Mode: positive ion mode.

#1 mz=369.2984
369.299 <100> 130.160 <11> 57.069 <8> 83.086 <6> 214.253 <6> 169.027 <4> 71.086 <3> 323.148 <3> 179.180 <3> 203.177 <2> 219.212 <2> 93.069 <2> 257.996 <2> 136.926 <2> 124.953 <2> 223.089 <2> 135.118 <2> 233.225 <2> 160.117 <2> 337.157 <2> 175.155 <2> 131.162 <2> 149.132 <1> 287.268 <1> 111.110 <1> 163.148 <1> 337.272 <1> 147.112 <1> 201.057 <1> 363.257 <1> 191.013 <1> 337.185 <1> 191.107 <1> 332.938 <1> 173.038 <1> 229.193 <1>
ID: Best ion formula, uncertain: C22H41O4+. RT = 957 s

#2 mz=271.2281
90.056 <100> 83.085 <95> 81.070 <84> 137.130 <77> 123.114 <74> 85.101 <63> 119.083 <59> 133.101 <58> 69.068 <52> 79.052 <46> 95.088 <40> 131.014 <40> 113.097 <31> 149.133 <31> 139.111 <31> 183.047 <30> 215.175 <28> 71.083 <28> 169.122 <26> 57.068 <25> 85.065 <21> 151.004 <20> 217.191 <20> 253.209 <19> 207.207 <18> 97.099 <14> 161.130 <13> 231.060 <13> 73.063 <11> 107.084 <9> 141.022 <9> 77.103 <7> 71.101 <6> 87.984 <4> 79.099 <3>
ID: Best ion formula, uncertain: C16H31O3+. This scan alone may not settle the call. Some main peaks are unassigned, so the spectrum may be mixed. RT = 967 s

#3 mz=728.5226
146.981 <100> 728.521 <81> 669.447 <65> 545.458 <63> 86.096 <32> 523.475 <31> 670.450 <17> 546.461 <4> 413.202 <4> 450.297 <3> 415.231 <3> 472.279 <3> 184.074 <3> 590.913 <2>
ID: Likely formula C38H76NO8P ([M+Na]+, ion C38H76NNaO8P+). Likely class: Glycerophospholipids. (p = 0.74). RT = 971 s.
Annotated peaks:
  728.521: C38H76NNaO8P+ (precursor)
  669.447: C35H67NaO8P+ (loss of C3H9N)
  545.458: C35H61O4+
  523.475: C36H61NO+•
  146.981: C2H5NaO4P+
  86.096: C5H12N+

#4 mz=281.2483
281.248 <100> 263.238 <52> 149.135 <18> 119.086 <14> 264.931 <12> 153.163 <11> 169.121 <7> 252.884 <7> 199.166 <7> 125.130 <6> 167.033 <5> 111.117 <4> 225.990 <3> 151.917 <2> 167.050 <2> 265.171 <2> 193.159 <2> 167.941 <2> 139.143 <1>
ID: Best ion formula, uncertain: C18H33O2+. (p = 0.73). RT = 976 s.
Annotated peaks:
  281.248: C18H33O2+ (precursor)
  263.238: C18H31O+ (loss of H2O)
  169.121: C10H17O2+
  153.163: C11H21+
  111.117: C8H15+

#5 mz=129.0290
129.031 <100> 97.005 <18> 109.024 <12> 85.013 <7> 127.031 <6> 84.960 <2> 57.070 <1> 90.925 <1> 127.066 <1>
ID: Best ion formula, uncertain: C4H5N2O3+. This scan alone may not settle the call. RT = 963 s

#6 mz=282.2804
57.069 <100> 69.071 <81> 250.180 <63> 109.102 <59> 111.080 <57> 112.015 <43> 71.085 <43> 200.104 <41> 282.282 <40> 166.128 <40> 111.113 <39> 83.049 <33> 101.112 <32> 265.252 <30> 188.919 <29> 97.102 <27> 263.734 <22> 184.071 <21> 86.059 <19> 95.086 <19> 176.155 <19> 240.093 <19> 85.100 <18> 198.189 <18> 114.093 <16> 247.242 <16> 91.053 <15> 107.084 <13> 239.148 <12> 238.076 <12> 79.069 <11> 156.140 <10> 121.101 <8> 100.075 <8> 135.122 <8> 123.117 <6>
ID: Composition C18H36NO+; not identified further. This scan alone may not settle the call. RT = 965 s

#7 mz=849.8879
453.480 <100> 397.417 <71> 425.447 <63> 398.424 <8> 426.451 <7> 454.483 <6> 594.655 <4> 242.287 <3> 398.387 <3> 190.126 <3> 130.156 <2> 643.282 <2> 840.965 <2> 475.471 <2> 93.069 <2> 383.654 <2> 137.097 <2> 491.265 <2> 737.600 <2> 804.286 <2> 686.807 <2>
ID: Best ion formula, uncertain: C54H113N4O2+. This ion alone may not settle the call. (p = 0.59). RT = 977 s.
Annotated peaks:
  453.480: C29H61N2O+
  425.447: C27H57N2O+

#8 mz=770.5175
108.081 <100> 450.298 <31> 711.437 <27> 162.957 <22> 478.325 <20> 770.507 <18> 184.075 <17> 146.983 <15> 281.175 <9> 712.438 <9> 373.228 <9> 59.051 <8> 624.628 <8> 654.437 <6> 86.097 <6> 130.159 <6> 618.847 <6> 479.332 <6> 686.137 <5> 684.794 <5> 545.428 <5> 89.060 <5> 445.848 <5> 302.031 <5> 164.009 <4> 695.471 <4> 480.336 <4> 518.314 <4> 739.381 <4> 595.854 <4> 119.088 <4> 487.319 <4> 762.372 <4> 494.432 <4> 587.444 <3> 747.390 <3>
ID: Unassigned. RT = 978 s

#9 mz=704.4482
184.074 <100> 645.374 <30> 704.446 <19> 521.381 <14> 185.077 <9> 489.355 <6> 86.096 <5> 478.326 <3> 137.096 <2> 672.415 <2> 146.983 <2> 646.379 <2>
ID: Likely formula C36H66NO10P ([M+H]+, ion C36H67NO10P+). Likely class: Glycerophospholipids. (p = 0.79). RT = 973 s.
Annotated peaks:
  704.446: C36H67NO10P+ (precursor)
  645.374: C33H58O10P+ (loss of C3H9N)
  521.381: C31H53O6+
  489.355: C30H49O5+
  86.096: C5H12N+

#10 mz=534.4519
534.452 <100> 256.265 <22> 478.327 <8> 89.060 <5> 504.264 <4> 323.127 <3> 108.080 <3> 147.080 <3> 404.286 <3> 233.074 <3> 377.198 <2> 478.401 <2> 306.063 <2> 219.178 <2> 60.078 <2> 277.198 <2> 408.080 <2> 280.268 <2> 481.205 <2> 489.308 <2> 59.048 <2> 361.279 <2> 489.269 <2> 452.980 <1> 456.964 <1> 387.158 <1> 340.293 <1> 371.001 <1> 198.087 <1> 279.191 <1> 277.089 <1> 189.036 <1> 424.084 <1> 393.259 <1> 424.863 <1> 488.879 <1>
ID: Best ion formula, uncertain: C33H60NO4+. This scan alone may not settle the call. RT = 975 s

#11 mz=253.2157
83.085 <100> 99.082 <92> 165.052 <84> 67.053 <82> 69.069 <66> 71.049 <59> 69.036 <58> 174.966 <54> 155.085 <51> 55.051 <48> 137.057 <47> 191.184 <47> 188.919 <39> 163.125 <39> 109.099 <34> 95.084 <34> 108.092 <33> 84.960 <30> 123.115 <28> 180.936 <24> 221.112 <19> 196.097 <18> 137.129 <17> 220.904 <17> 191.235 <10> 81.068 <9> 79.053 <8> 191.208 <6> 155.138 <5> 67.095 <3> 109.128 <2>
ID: Best ion formula, uncertain: C16H29O2+. Some main peaks are unassigned, so the spectrum may be mixed. RT = 966 s

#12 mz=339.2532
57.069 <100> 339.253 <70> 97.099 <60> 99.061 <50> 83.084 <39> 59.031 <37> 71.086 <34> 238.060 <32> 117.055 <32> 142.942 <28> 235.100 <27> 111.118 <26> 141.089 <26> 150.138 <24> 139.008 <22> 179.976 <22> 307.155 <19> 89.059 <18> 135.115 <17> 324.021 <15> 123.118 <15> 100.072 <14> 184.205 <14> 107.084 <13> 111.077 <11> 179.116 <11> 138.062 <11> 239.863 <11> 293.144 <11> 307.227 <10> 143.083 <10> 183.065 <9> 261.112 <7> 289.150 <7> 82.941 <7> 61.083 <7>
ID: Precursor loses CH4O to 307.227. RT = 966 s

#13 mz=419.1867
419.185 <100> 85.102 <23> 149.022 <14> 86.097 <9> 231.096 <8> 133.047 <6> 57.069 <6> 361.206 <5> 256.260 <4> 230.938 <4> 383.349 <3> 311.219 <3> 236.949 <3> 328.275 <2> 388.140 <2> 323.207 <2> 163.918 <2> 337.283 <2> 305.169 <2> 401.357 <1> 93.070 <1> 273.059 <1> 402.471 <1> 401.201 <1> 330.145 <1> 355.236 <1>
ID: Unknown. RT = 973 s

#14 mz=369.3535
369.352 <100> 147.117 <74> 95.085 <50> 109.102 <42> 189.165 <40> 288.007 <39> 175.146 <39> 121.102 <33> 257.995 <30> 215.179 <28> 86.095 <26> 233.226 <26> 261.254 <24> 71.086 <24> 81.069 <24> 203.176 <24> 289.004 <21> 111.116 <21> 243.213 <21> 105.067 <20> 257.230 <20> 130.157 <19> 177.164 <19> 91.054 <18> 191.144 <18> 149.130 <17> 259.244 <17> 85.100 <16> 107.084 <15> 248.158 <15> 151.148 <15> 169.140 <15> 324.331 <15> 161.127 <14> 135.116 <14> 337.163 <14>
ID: Precursor loses CH3NO to 324.331. RT = 976 s

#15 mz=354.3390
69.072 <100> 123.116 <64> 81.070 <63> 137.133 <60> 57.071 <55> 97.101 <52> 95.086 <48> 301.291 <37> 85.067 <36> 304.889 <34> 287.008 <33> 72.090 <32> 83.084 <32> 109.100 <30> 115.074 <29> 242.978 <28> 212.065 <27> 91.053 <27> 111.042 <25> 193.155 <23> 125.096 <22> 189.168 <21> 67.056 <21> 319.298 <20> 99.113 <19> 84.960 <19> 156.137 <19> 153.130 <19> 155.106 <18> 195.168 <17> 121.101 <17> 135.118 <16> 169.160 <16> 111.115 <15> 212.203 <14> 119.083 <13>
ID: No confident match or formula. RT = 959 s

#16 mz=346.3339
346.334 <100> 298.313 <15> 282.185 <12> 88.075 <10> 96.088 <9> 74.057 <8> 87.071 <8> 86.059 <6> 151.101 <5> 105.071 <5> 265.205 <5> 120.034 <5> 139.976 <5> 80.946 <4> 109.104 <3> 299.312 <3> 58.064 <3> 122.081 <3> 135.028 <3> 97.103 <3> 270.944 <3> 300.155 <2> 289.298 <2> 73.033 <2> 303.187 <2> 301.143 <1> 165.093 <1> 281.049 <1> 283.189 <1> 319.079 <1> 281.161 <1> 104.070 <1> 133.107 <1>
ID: No annotation. RT = 956 s

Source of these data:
Organism or sample type: Mus musculus
Acquired on: 6545 Q-TOF LC/MS
Study design: Bronchoalveolar lavage fluid from mice with or without induced acute respiratory distress syndrome (ARDS) was profiled by untargeted LC-MS/MS. ARDS mice received sham, LPS, or engineered extracellular vesicles (IL4 or IL10) treatments, compared with healthy controls.
Run details: extract: chloroform-methanol-water (1:3:1); health: ARDS; treatment: ARDS, engineered EVs (IL4); latitude and longitude as deposited: 40.00 N, 83.02 W; material: bronchoalveolar lavage fluid
Project: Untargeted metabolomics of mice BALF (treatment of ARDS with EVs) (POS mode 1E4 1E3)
